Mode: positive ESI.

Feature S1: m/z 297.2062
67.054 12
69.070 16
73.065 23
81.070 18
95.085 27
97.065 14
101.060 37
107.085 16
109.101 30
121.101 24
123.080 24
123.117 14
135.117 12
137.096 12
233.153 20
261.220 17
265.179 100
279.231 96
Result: Ion formula probably C17H29O4+. This ion alone may not settle the call. The spectrum may be mixed. It comes off at 212 s. Collision energy 32.
Fragment ions: 67.054 = C5H7+; 69.070 = C5H9+; 73.065 = C4H9O+; 81.070 = C6H9+; 95.085 = C7H11+; 97.065 = C6H9O+; 101.060 = C5H9O2+; 107.085 = C8H11+; 109.101 = C8H13+; 135.117 = C10H15+; 137.096 = C9H13O+; 233.153 = C15H21O2+; 265.179 = C16H25O3+

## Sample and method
Sample origin: Mus musculus
Instrument: Thermo Q Exactive HF hybrid Orbitrap
Sample metadata: medium: standard chow diet; material: liver
Project: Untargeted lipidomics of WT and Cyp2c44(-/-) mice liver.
